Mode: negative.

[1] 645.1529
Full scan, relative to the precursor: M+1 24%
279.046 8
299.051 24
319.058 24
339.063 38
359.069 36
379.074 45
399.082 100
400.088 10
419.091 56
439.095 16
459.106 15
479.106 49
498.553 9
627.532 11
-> Candidate ion formulas, none certain: C34H30O11P- (score 0.09, explains 91%). Observed at 372 s. CE 30.

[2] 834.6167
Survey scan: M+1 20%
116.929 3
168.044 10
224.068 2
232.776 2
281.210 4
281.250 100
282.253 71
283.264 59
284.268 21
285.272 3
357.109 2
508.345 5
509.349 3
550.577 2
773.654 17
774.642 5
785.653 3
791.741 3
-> Probably PC 36:1, C44H86NO8P, as [M+HCOO]-. The selected precursor is its M+2 isotope peak. Observed at 363 s. CE 30.

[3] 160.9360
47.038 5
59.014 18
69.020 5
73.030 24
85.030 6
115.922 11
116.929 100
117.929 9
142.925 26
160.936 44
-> Reads as inorganic or metal-containing ion. Observed at 358 s. CE 30.

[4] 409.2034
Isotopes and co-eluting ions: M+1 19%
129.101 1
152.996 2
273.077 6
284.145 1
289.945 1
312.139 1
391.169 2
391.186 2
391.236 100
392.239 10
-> Composition C25H29O5-; not identified further. This scan alone may not settle the call. Much of the strong signal is not assigned to this ion. Observed at 416 s. CE 30.

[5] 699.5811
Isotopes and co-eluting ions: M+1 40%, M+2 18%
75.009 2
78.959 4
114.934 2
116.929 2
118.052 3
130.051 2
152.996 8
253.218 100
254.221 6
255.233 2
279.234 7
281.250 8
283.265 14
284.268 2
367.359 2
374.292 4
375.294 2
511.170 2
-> Candidate ion formulas, none certain: C40H80N2O5P- (score 0.20, explains 77%). Observed at 447 s. CE 30.

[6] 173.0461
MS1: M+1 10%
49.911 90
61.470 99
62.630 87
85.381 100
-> Composition C7H9O5-; not identified further. This scan alone may not settle the call. Much of the strong signal is not assigned to this ion. Observed at 450 s. CE 30.

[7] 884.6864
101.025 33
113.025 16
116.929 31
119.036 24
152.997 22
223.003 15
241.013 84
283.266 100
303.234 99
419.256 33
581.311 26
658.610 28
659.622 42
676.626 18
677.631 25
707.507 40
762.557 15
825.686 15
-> No annotation. Observed at 424 s. CE 30.

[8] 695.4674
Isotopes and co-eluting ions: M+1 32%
78.959 14 O3P-
96.970 3
152.996 36
227.203 2
241.218 8 C15H29O2-
242.221 6
255.234 3
277.218 10 C18H29O2-
278.224 2
279.234 100 C18H31O2-
280.238 8
281.251 7
415.227 5 C21H36O6P-
433.237 3
630.527 3
648.552 5
649.601 2
695.463 46 precursor
-> Probably PA 34:1, C37H71O8P, as [M+Na-2H]-. This ion alone may not settle the call. Observed at 410 s. CE 30.

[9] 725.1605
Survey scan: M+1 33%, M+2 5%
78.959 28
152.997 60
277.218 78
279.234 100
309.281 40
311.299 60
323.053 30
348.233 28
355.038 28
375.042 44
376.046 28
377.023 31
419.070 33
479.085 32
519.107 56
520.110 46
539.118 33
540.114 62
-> Candidate ion formulas, none certain: C23H39N2O20P2- (score 0.13, explains 94%). Observed at 379 s. CE 30.

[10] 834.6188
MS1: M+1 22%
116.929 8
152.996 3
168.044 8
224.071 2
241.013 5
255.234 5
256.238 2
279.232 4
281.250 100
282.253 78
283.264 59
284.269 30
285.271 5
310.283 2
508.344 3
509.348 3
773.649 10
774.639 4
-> Probably PC 36:1, C44H86NO8P, as [M+HCOO]-. The selected precursor is its M+2 isotope peak. Observed at 409 s. CE 30.

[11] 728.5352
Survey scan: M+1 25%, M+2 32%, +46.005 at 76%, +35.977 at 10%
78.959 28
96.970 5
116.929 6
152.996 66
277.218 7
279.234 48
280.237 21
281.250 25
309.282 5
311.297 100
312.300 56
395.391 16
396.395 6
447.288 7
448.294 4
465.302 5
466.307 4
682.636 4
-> Probably PA 38:2, C41H77O8P, as [M-H]-. The selected precursor is its M+1 isotope peak. Observed at 413 s. CE 30.

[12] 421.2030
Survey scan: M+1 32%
270.057 7
285.078 100 C16H13O5-
285.115 8 C17H17O4-
286.083 5
337.111 22 C20H17O5- (C6H12 lost)
337.206 6
352.133 48 C21H20O5-•
395.740 4
421.206 13 precursor
-> Ion formula probably C26H29O5-. Observed at 359 s. CE 30.

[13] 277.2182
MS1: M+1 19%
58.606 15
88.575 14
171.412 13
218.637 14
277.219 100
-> Ion formula probably C18H29O2-. May be an in-source fragment. Observed at 338 s. CE 30.

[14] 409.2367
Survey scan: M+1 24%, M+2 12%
63.045 5 C2H7O2-
65.096 4
78.960 14 O3P-
152.996 100 C3H6O5P-
171.008 6 C3H8O6P-
391.236 59
-> A weak lead: LPA 16:0, C19H39O7P, [M-H]-. Observed at 347 s. CE 30.

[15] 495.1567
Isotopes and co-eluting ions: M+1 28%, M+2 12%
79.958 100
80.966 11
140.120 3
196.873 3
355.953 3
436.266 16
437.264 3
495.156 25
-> Candidate ion formulas, none certain: C21H27N4O8S- (score 0.16, explains 62%). Observed at 367 s. CE 30.

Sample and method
Acquired on: Thermo Orbitrap Exploris 120
Preparation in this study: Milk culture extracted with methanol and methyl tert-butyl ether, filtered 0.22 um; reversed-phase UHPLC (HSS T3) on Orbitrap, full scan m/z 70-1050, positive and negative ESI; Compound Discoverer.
Sample metadata: method: negative ion mode; material: sterilized milk culture; treatment: psychrophilic isolate inoculated, 6.5 C for 10 days; strain: isolate A40; group: psychrophile
Title: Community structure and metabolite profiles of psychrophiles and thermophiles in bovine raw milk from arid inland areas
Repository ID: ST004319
